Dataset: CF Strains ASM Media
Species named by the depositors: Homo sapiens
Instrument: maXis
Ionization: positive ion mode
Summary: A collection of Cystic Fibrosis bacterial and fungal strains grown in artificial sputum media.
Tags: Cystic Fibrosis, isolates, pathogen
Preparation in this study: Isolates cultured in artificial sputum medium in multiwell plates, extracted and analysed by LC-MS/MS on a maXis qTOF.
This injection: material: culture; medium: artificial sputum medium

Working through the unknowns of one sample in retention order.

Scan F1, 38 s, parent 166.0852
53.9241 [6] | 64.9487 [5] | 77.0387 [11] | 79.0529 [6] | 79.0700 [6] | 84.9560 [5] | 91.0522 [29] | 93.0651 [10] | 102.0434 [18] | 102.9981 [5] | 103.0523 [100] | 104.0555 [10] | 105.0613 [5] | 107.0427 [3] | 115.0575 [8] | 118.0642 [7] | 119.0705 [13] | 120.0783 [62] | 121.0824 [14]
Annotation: Precursor loses C2H5NO2 to 91.0522. By mass alone: 119.0705 C5H11O3+, 77.0387 C6H5+. No formula scored well. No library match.

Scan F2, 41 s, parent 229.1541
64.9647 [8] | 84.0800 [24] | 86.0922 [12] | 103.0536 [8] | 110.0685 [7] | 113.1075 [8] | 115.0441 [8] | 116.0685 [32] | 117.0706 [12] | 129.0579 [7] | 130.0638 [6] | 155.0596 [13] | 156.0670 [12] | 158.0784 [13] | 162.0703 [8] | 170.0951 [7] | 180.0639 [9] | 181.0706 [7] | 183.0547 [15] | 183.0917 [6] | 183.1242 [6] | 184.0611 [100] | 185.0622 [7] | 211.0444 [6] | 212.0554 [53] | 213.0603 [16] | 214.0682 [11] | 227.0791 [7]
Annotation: Best ion formula, uncertain: C11H21N2O3+. This scan alone may not settle the call. Much of the strong signal is not assigned to this ion.

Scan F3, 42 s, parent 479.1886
84.0416 [11] | 86.0921 [17] | 102.0541 [14] [C4H8NO2+] | 116.0691 [10] | 120.0791 [26] | 126.0533 [35] | 136.0741 [17] | 138.0526 [100] | 142.0964 [8] | 144.0643 [45] [C6H10NO3+] | 149.0639 [8] | 159.0762 [10] [C6H11N2O3+] | 168.0643 [34] [C8H10NO3+] | 169.0682 [8] | 170.0597 [10] [C11H8NO+] | 186.0732 [17] | 201.0850 [12] | 201.1215 [10] | 204.0840 [15] | 213.0822 [10] | 213.1247 [14] [C10H17N2O3+] | 215.1380 [15] [C10H19N2O3+] | 223.1554 [11] [C10H23O5+] | 231.1072 [7] | 245.0773 [8] [C9H13N2O6+] | 248.1115 [8] [C10H18NO6+] | 263.0851 [9] | 460.2152 [9]
Annotation: [M+H]+ of C19H30N2O12; a weak lead is (NAG)(anNAM)-None, CC(=O)NC1C(OC2C3COC(O3)C(NC(C)=O)C2OC(C)C(=O)O)OC(CO)C(O)C1O or something close to it. Confidence 0.54.

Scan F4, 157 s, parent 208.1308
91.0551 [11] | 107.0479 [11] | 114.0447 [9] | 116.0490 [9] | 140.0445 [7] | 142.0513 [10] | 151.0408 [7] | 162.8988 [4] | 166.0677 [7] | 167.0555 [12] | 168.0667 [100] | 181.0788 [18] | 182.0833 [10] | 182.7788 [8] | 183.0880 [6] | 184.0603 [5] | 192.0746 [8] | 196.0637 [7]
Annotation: No formula scored well. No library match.

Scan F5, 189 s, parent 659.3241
86.0975 [28] [C5H12N+] | 107.0891 [10] | 175.1147 [9] | 183.1508 [15] | 187.1206 [9] | 199.1055 [10] [C4H15N4O5+] | 199.1803 [10] [C11H23N2O+] | 229.1184 [12] | 231.0964 [100] | 271.1299 [10] | 288.1606 [9] [C17H22NO3+] | 289.2076 [9] | 298.1392 [35] [C13H20N3O5+] | 302.0963 [9] | 316.1477 [19] | 317.2987 [10] | 344.1838 [15] | 345.1830 [9] | 375.4615 [9] | 383.2285 [16] | 401.2397 [20] | 430.2467 [10] | 441.2636 [9] | 450.1227 [10] | 478.0839 [9] | 487.2397 [9] | 641.3149 [9] [C28H45N6O11+ (H2O lost)] | 659.3234 [19] [C28H47N6O12+ (precursor)]
Annotation: Best ion formula, uncertain: C28H47N6O12+. Confidence 0.57.

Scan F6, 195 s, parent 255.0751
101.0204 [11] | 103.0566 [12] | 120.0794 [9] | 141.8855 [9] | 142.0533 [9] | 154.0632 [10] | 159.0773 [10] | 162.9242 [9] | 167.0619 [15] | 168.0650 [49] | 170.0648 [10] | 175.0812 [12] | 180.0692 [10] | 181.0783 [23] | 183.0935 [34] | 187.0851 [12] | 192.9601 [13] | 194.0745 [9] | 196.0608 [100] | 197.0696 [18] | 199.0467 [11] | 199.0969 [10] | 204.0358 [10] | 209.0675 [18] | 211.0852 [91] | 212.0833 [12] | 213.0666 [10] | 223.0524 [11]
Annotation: C14H11N2O3+; most likely C14H10N2O3 as [M+H]+. No structure assigned. Much of the strong signal is not assigned to this ion.

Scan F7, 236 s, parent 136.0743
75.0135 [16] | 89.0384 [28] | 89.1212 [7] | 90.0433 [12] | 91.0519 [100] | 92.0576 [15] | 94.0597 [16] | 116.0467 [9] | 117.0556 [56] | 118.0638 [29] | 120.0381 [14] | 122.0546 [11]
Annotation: Precursor loses H2O to 118.0638, CH3NO to 91.0519. By mass alone: 89.0384 C7H5+. No formula scored well. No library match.

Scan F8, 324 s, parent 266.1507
81.0677 [15] | 91.0534 [14] [C7H7+ (C9H14NNaO lost)] | 103.0507 [11] | 130.0619 [15] [C7H9NNa+ (C9H12O lost)] | 140.0684 [11] | 156.0786 [12] [C9H11NNa+ (C7H10O lost)] | 157.0860 [13] | 159.0666 [100] | 160.0397 [10] | 160.0767 [14] [C10H10NO+ (C6H11Na lost)] | 164.9786 [8] | 170.0548 [14] | 171.0673 [13] | 172.0280 [9] | 172.0769 [28] [C11H10NO+ (C5H11Na lost)] | 173.0830 [15] | 183.0668 [11] | 184.0726 [18] [C10H11NNaO+ (C6H10 lost)] | 185.0869 [7] | 196.1101 [16] [C12H15NNa+ (C4H6O lost)] | 198.0924 [36] | 199.0973 [10] | 200.0971 [12] | 204.0788 [13] | 211.0465 [12] | 211.0927 [11] | 218.0666 [11] | 238.1258 [8]
Annotation: C16H21NNaO+; most likely C16H21NO as [M+Na]+. No structure assigned. This ion alone may not settle the call. Confidence 0.81.
